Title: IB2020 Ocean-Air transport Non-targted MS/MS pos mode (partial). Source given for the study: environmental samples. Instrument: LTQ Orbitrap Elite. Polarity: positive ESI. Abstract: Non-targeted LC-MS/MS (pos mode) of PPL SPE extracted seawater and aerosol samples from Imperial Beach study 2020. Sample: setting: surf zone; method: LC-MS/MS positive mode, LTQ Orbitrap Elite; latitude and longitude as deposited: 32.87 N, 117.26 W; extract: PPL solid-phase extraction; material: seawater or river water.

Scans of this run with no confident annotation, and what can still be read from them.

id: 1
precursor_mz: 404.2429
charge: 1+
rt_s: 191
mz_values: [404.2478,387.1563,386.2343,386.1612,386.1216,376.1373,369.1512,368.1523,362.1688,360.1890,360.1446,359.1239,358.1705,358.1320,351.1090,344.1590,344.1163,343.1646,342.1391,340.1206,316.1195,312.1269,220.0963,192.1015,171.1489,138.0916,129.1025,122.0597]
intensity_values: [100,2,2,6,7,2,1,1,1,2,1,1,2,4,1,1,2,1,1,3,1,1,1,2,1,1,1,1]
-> By mass alone: 171.1489 C9H19N2O+, 122.0597 C7H8NO+. No confident formula. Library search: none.

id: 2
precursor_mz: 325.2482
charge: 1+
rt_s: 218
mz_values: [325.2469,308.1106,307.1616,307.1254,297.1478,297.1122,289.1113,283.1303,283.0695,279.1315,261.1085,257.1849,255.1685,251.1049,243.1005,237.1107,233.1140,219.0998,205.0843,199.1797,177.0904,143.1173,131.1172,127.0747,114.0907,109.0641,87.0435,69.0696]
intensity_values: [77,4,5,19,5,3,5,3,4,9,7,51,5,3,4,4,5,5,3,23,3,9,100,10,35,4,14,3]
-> Ion C18H33N2O3+, likely [M+H]+ of C18H32N2O3; structure open.
Annotated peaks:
- 87.0435 C4H7O2+
- 114.0907 C6H12NO+
- 127.0747 C7H11O2+
- 131.1172 C6H15N2O+
- 143.1173 C7H15N2O+
- 199.1797 C11H23N2O+
- 255.1685 C13H23N2O3+
- 257.1849 C13H25N2O3+
- 325.2469 precursor

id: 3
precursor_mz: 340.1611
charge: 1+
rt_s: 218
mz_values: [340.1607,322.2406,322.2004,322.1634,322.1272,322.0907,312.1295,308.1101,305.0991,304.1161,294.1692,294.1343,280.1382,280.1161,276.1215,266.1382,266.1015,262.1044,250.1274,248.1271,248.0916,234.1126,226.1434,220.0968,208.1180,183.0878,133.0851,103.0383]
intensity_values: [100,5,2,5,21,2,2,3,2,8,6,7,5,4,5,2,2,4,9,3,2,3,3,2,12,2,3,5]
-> Precursor loses C2H4O2 to 280.1382, C5H8O4 to 208.1180. By mass alone: 133.0851 C6H13O3+, 103.0383 C4H7O3+. No confident formula. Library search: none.

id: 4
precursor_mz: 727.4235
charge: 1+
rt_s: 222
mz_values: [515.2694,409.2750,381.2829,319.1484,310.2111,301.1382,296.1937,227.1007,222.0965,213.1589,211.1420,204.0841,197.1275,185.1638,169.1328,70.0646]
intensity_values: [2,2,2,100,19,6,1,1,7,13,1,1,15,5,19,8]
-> By mass alone: 169.1328 C9H17N2O+, 70.0646 C4H8N+. Ranked ion formulas (unconfirmed): C34H59N6O11+, score 0.09. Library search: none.

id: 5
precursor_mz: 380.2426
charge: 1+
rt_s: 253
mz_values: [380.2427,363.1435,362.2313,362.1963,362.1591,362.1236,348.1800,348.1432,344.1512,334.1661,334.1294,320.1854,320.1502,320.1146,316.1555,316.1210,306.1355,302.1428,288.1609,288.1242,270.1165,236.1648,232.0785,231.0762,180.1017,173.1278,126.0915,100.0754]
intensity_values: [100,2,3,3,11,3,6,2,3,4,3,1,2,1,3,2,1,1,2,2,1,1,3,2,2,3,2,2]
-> Precursor loses H2O to 362.2313. By mass alone: 173.1278 C8H17N2O2+, 100.0754 C5H10NO+. No confident formula. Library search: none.

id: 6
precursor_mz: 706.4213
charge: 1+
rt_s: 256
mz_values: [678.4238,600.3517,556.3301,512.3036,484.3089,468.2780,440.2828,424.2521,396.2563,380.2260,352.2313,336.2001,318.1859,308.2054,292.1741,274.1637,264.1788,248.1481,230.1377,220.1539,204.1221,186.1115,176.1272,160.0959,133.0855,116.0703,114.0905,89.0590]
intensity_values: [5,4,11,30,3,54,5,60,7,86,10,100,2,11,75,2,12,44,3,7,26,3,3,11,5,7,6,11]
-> Best ion formula, uncertain: C31H64NO16+. This ion alone may not settle the call.
Annotated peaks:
- 89.0590 C4H9O2+
- 114.0905 C6H12NO+
- 116.0703 C5H10NO2+
- 133.0855 C6H13O3+
- 160.0959 C7H14NO3+
- 204.1221 C9H18NO4+
- 220.1539 C10H22NO4+
- 248.1481 C11H22NO5+
- 264.1788 C12H26NO5+
- 292.1741 C13H26NO6+
- 308.2054 C14H30NO6+
- 336.2001 C15H30NO7+
- 352.2313 C16H34NO7+
- 380.2260 C17H34NO8+
- 396.2563 C18H38NO8+
- 424.2521 C19H38NO9+
- 440.2828 C20H42NO9+
- 468.2780 C21H42NO10+
- 512.3036 C23H46NO11+
- 556.3301 C25H50NO12+
- 678.4238 C30H64NO15+

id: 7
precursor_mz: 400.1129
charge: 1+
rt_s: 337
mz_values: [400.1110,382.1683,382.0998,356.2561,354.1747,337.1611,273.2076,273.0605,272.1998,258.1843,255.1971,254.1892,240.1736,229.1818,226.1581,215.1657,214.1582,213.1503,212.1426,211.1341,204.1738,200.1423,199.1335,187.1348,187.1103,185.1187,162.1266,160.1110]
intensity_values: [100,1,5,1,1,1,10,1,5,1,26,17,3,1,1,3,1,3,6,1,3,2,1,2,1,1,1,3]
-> Precursor loses H2O to 382.0998. By mass alone: 160.1110 C11H14N+. No confident formula. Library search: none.

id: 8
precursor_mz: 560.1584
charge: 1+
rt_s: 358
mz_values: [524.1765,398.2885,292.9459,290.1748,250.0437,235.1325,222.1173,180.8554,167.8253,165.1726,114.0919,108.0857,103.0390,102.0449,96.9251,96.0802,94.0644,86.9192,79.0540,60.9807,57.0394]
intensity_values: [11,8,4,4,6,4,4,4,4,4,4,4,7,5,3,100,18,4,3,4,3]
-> By mass alone: 103.0390 C4H7O3+, 96.0802 C6H10N+, 94.0644 C6H8N+. Ranked ion formulas (unconfirmed): C27H30NO10S+, score 0.23. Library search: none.

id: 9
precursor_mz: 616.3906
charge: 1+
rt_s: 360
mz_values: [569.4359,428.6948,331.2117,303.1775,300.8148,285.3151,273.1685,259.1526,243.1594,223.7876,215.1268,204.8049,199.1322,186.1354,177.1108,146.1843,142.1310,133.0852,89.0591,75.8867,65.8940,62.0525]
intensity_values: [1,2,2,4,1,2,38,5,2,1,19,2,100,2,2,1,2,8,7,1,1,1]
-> Ion C28H58NO13+, likely [M+NH4]+ of C28H54O13; structure open. A better scan would help confirm this.
Annotated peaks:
- 89.0591 C4H9O2+
- 133.0852 C6H13O3+
- 199.1322 C11H19O3+
- 215.1268 C11H19O4+
- 259.1526 C13H23O5+
- 273.1685 C14H25O5+

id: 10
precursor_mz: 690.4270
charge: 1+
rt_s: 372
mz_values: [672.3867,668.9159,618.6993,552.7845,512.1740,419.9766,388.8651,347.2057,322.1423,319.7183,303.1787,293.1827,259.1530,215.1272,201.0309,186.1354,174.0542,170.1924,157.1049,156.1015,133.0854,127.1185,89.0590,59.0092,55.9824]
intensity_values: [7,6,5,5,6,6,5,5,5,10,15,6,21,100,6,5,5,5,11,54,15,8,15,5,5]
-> Ion formula C31H64NO15+; adduct and structure open. A better scan would help confirm this.
Annotated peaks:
- 89.0590 C4H9O2+
- 133.0854 C6H13O3+
- 156.1015 C8H14NO2+
- 174.0542 C10H8NO2+
- 215.1272 C11H19O4+
- 259.1530 C13H23O5+
- 303.1787 C15H27O6+
- 322.1423 C20H20NO3+
- 347.2057 C17H31O7+

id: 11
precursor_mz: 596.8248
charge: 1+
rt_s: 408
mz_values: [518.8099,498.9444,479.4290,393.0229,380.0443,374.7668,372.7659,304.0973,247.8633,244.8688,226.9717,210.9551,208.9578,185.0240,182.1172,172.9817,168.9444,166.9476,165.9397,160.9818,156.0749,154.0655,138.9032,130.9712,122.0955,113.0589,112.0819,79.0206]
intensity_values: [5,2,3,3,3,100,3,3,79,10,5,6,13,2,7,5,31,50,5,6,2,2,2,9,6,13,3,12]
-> Likely inorganic or metal-containing ion.

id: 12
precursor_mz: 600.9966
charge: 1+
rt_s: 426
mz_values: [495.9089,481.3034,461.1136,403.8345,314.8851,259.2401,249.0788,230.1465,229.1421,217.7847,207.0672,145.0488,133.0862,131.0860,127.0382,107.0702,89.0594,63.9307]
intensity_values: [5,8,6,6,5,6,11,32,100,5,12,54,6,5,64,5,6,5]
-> By mass alone: 145.0488 C6H9O4+, 127.0382 C6H7O3+, 107.0702 C4H11O3+, 89.0594 C4H9O2+. No confident formula. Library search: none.

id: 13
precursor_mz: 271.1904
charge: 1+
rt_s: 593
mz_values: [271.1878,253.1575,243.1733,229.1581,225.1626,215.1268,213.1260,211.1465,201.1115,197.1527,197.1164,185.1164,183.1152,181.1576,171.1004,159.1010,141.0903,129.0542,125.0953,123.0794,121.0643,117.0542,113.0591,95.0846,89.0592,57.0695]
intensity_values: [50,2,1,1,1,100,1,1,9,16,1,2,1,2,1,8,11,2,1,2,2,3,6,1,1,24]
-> Ion C15H27O4+, likely [M+H]+ of C15H26O4; structure open.
Annotated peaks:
- 57.0695 C4H9+
- 113.0591 C6H9O2+
- 141.0903 C8H13O2+
- 159.1010 C8H15O3+
- 197.1527 C12H21O2+
- 201.1115 C10H17O4+
- 215.1268 C11H19O4+
- 271.1878 precursor

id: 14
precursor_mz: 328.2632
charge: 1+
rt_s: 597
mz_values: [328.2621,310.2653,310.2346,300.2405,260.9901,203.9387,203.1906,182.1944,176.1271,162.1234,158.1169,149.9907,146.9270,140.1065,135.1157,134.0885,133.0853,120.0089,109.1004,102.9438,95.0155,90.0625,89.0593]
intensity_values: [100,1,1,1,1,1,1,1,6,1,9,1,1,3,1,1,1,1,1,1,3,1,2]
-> By mass alone: 140.1065 C8H14NO+, 109.1004 C8H13+, 89.0593 C4H9O2+. Possible markers: 89.0593 (polyethylene glycol unit). No confident formula. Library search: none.

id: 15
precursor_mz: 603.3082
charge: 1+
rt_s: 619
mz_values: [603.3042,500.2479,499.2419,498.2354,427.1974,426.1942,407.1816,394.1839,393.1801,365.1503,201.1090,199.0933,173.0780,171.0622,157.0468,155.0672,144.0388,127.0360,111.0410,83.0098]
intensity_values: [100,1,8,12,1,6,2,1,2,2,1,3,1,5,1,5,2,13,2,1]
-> Ranked ion formulas (unconfirmed): C38H44NaO5+, score 0.09. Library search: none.

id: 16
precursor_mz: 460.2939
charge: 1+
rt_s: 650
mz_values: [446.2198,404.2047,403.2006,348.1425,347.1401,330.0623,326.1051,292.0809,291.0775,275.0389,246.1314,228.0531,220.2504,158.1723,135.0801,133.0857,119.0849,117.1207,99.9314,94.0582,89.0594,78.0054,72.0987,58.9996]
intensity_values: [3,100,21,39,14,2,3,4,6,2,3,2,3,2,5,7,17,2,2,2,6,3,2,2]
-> By mass alone: 135.0801 C9H11O+, 133.0857 C6H13O3+, 119.0849 C9H11+, 89.0594 C4H9O2+. No confident formula. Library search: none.

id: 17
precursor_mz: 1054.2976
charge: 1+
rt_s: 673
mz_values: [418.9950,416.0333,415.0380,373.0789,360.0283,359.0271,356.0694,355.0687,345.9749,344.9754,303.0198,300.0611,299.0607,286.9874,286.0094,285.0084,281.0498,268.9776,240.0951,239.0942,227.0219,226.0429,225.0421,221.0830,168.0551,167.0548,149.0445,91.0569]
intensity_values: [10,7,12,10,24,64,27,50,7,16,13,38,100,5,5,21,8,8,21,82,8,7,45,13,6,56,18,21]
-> Likely siloxane background ion.

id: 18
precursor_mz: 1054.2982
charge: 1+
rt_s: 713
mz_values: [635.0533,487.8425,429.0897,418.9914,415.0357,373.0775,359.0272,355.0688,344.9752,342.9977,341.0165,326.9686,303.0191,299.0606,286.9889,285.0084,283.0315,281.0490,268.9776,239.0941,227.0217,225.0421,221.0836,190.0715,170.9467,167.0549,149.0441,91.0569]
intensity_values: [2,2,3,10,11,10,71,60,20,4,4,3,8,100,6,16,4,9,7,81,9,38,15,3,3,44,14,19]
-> Likely siloxane background ion.

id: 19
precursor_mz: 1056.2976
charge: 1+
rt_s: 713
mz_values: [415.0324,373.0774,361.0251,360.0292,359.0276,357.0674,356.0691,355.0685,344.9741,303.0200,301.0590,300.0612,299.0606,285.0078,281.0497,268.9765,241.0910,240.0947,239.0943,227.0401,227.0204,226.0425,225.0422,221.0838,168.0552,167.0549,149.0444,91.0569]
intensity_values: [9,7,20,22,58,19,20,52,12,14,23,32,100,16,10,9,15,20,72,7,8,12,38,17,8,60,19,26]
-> Likely siloxane background ion.

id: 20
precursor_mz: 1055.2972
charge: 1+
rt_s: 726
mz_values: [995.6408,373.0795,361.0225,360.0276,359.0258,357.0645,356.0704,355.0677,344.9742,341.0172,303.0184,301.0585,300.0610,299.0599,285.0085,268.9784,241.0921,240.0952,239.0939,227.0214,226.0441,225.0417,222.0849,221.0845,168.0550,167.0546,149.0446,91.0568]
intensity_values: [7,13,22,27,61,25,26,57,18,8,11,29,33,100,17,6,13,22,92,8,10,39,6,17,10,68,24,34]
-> Likely siloxane background ion.

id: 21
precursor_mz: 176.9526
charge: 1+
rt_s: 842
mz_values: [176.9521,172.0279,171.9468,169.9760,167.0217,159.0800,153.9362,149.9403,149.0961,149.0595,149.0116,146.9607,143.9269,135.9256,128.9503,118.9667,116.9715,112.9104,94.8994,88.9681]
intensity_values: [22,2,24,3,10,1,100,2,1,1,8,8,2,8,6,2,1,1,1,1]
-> Likely inorganic or metal-containing ion.
